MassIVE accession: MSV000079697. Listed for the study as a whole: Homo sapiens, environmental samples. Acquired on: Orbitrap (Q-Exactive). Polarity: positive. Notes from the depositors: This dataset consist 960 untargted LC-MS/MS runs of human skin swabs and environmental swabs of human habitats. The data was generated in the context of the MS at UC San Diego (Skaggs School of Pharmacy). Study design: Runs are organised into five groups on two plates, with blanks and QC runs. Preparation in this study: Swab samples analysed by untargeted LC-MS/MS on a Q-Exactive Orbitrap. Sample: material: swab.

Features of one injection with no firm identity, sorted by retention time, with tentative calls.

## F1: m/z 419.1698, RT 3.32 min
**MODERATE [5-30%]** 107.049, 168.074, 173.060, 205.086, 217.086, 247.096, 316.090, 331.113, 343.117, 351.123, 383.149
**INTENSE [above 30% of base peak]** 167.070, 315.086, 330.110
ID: Likely syringaresinol, COc1cc(C2OCC3C(c4cc(OC)c(O)c(OC)c4)OCC23)cc(OC)c1O or a close isomer (C22H26O8, [M+H]+). Estimated probability 0.80.
Peak assignments: 107.049: C7H7O+; 167.070: C9H11O3+; 173.060: C11H9O2+; 205.086: C12H13O3+; 217.086: C13H13O3+; 247.096: C14H15O4+; 315.086: C17H15O6+; 330.110: C18H18O6+•; 351.123: C21H19O5+ (loss of CH8O3); 383.149: C22H23O6+ (loss of 2 H2O)
Chance of each structure for C22H26O8 [M+H]+: syringaresinol, COc1cc(C2OCC3C(c4cc(OC)c(O)c(OC)c4)OCC23)cc(OC)c1O (0.33); something else (0.67)

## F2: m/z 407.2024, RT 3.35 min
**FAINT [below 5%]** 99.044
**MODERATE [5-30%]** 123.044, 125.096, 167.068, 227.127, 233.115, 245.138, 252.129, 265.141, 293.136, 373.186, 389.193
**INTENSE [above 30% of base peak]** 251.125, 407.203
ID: Likely formula C20H32O7 ([M+Na]+, ion C20H32NaO7+). Estimated probability 0.80.
Peak assignments: 99.044: C5H7O2+; 123.044: C7H7O2+; 167.068: C7H12NaO3+; 227.127: C12H19O4+; 233.115: C12H18NaO3+; 251.125: C12H20NaO4+; 265.141: C13H22NaO4+; 293.136: C14H22NaO5+; 407.203: C20H32NaO7+ precursor

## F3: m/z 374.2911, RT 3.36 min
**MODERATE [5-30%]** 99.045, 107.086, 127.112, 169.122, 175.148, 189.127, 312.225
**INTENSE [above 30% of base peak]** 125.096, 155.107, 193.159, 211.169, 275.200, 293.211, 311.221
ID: Best ion formula, uncertain: C20H40NO5+. This scan alone may not settle the call. Estimated probability 0.55.
Peak assignments: 99.045: C5H7O2+; 107.086: C8H11+; 127.112: C8H15O+; 155.107: C9H15O2+; 169.122: C10H17O2+; 175.148: C13H19+; 189.127: C13H17O+; 193.159: C13H21O+; 211.169: C13H23O2+; 275.200: C18H27O2+ (loss of C2H13NO3); 293.211: C18H29O3+ (loss of C2H11NO2); 311.221: C18H31O4+ (loss of C2H9NO)

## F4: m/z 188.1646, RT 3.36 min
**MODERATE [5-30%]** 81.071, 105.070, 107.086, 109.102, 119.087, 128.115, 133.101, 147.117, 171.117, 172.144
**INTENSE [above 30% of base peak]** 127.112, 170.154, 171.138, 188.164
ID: Likely formula C10H21NO2 ([M+H]+, ion C10H22NO2+). Likely class: Organonitrogen compounds. Estimated probability 0.76.
Peak assignments: 81.071: C6H9+; 107.086: C8H11+ (loss of C2H11NO2); 109.102: C8H13+ (loss of C2H9NO2); 127.112: C8H15O+ (loss of C2H7NO); 170.154: C10H20NO+ (loss of H2O); 171.138: C10H19O2+ (loss of NH3); 188.164: C10H22NO2+ precursor
Chance of each structure for C10H21NO2 [M+H]+: NAE 8:0, CCCCCCCC(=O)NCCO (0.35); 2-aminoethyl octanoate, CCCCCCCC(=O)OCCN (in silico) (0.04); something else (0.61)

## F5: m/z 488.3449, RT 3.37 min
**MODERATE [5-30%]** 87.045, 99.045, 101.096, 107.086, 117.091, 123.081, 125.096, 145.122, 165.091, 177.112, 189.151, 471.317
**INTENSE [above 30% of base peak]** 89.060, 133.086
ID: Likely formula C22H46O10 ([M+NH4]+, ion C22H50NO10+). Likely class: Organooxygen compounds. Estimated probability 0.86.
Peak assignments: 87.045: C4H7O2+; 89.060: C4H9O2+; 99.045: C5H7O2+; 101.096: C6H13O+; 107.086: C8H11+; 117.091: C6H13O2+; 133.086: C6H13O3+; 145.122: C8H17O2+; 165.091: C10H13O2+; 177.112: C8H17O4+; 471.317: C22H47O10+ (loss of NH3)
Chance of each structure for C22H46O10 [M+NH4]+: CCCCOCCOCCOCCOCCOCCOCCOCCOCCOCCO (0.38); CC(C)COCCOCCOCCOCCOCCOCCOCCOCCOCCO (0.04); CCC(C)OCCOCCOCCOCCOCCOCCOCCOCCOCCO (0.03); something else (0.55)

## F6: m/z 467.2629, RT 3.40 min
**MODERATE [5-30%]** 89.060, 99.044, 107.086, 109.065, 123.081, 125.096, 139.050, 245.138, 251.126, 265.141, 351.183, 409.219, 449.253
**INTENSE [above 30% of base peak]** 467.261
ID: Best ion formula, uncertain: C23H40NaO8+. This scan alone may not settle the call. Estimated probability 0.60.
Peak assignments: 89.060: C4H9O2+; 99.044: C5H7O2+; 107.086: C8H11+; 109.065: C7H9O+; 245.138: C12H21O5+; 251.126: C12H20NaO4+; 265.141: C13H22NaO4+; 449.253: C23H38NaO7+ (loss of H2O); 467.261: C23H40NaO8+ precursor

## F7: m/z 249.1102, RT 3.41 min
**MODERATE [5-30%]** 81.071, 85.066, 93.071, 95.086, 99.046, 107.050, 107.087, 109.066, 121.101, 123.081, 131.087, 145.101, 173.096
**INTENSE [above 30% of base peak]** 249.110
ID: Ion formula C12H18NaO4+; adduct and structure open. This scan alone may not settle the call.

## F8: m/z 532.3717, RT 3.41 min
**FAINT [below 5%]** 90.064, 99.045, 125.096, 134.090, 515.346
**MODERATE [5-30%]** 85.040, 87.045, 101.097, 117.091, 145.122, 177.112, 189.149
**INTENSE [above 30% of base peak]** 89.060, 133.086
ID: Fragments with one fitting formula: 145.122 C8H17O2+, 133.086 C6H13O3+, 117.091 C6H13O2+, 101.097 C6H13O+, 89.060 C4H9O2+, 87.045 C4H7O2+, 85.040 C3H5N2O+. Possible markers: 133.086 (polyethylene glycol unit), 89.060 (polyethylene glycol unit). No formula scored well. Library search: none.
